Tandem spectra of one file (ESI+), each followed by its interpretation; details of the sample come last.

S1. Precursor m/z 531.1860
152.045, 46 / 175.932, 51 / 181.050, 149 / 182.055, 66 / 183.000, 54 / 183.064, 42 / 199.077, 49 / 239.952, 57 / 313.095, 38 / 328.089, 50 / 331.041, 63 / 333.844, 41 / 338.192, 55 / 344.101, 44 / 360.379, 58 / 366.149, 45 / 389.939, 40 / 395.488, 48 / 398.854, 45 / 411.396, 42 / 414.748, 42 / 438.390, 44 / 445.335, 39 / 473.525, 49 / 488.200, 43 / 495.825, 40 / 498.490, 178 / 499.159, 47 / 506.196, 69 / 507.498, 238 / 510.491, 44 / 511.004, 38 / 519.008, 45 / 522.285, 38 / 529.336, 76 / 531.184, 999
The ion is C25H32NaO11+. Another ion of the same compound would help confirm this. RT 198 s.

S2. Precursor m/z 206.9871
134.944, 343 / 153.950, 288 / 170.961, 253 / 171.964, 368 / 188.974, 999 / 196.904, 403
Reads as inorganic or metal-containing ion. Estimated probability 0.80. RT 245 s.

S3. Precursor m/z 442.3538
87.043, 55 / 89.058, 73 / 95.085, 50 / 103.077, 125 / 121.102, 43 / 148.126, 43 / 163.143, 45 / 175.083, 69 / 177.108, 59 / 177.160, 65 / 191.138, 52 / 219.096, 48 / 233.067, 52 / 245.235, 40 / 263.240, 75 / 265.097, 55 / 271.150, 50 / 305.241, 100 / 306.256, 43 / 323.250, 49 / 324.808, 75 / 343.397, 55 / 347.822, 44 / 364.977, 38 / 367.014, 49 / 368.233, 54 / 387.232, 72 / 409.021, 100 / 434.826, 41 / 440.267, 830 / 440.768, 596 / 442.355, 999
No annotation. RT 291 s.

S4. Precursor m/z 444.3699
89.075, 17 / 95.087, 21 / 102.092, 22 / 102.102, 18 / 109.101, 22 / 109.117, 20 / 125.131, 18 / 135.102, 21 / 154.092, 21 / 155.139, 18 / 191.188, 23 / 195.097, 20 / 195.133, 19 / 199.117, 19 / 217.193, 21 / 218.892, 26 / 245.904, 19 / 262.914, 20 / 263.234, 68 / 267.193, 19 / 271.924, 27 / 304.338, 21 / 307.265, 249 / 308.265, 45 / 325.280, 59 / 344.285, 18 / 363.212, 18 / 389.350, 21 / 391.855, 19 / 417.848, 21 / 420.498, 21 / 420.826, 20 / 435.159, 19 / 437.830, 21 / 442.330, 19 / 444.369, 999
Unknown. RT 303 s.

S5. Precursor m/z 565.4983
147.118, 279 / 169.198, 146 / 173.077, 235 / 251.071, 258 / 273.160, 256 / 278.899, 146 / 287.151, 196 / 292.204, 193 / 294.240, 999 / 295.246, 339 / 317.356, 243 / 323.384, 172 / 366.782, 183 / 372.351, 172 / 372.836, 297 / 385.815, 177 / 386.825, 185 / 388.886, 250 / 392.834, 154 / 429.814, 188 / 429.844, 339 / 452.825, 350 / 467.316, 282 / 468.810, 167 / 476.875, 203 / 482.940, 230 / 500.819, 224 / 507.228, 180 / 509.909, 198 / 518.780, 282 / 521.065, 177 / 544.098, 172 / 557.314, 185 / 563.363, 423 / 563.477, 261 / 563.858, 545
Best ion formula, uncertain: C32H66N2NaO4+. Another ion of the same compound would help confirm this. Some main peaks are unassigned, so the spectrum may be mixed. RT 365 s.

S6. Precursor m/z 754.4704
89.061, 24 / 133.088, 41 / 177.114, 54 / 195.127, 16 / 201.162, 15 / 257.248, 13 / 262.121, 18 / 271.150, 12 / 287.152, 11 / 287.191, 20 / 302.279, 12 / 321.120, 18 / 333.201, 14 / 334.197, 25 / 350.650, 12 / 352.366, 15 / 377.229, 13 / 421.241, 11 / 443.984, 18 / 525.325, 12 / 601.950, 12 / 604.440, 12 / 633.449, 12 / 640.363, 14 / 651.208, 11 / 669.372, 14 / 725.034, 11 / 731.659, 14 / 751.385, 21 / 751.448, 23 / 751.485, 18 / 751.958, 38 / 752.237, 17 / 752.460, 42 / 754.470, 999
Formula candidates: C40H68NO12+ (score 0.09, explains 67%). RT 382 s.

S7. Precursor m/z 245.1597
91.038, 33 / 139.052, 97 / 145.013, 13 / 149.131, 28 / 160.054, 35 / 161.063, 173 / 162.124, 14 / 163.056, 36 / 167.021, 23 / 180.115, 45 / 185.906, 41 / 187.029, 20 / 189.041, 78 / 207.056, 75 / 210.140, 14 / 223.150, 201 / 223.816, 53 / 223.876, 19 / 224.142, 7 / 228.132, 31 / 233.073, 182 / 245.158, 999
Mass differences fit NH3 to 228.132. RT 400 s.

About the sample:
Source: Homo sapiens
Instrument: maXis
Clinical group: healthy
Material: facial skin swab
Method: C18 reverse phase, ESI positive, maXis
Extract: ethanol-water 1:1
Study: Shiseido skin samples
MassIVE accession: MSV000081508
